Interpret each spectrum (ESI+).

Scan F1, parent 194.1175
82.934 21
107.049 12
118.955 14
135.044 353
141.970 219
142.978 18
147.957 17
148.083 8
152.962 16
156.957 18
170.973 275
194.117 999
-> Neutral losses: C3H9N to 135.044. Best ion formula, uncertain: C11H16NO2+. A better scan would help confirm this. RT 4.3 min.

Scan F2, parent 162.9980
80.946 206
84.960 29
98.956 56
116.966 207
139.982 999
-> Likely inorganic or metal-containing ion. Estimated probability 0.80. RT 4.3 min.

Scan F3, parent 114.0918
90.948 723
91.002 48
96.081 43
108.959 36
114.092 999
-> Ion formula C6H12NO+; adduct and structure open. RT 4.2 min.

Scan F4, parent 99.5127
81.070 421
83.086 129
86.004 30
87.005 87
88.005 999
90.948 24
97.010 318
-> No confident formula. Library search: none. RT 4.2 min.

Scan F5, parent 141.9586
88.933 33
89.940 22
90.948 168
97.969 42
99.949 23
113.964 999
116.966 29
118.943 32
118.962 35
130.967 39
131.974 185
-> Likely inorganic or metal-containing ion. Estimated probability 0.80. RT 4.3 min.

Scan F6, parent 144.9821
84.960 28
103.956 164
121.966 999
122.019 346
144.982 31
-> Likely inorganic or metal-containing ion. Estimated probability 0.80. RT 4.2 min.

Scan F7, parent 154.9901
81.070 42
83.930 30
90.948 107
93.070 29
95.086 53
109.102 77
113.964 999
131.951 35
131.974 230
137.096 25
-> Likely iron adduct ion: FeC4H7N2O+. Estimated probability 0.92. RT 4.3 min.

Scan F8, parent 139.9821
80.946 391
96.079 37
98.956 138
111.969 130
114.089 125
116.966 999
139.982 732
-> Likely inorganic or metal-containing ion. Estimated probability 0.80. RT 4.3 min.

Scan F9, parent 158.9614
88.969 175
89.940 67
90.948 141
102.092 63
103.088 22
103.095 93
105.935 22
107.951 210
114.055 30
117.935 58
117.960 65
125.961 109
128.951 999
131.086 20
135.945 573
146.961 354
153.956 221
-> Likely inorganic or metal-containing ion. Estimated probability 0.80. RT 4.3 min.

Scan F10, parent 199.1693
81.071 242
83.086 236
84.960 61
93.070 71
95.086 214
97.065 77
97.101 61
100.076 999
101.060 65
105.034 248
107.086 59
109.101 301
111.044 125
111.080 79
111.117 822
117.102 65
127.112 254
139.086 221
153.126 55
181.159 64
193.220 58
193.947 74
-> Fragment formulas: 111.117 C8H15+, 109.101 C8H13+. Likely formula C12H22O2 ([M+H]+, ion C12H23O2+). Estimated probability 0.82. RT 4.2 min.

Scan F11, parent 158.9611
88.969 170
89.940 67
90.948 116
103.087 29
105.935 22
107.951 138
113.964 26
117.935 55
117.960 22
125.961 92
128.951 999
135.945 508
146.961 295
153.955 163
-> Likely inorganic or metal-containing ion. Estimated probability 0.80. RT 4.2 min.

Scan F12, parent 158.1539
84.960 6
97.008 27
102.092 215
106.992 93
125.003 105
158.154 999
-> Neutral losses: C4H8 to 102.092. Likely formula C9H19NO ([M+H]+, ion C9H20NO+). RT 4.3 min.

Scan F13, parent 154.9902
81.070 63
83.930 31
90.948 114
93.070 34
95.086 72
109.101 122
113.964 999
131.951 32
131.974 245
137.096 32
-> Likely iron adduct ion: FeC4H7N2O+. Estimated probability 0.92. RT 4.2 min.

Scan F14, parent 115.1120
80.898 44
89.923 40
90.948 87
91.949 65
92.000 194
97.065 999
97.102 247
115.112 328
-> Neutral losses: H2O to 97.102. Best ion formula, uncertain: C7H15O+. A better scan would help confirm this. RT 4.2 min.

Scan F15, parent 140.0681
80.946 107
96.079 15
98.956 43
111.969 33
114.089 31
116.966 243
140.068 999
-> Likely inorganic or metal-containing ion. Estimated probability 0.80. RT 4.2 min.

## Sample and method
Organism: Streptomyces albus
Mass spectrometer: Q Exactive
Preparation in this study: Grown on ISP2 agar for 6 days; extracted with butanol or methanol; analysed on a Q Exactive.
Sample metadata: strain: ATCC 21838; time: 6 days; medium: ISP2 agar
Dataset: Streptomyces albus ATCC 21838
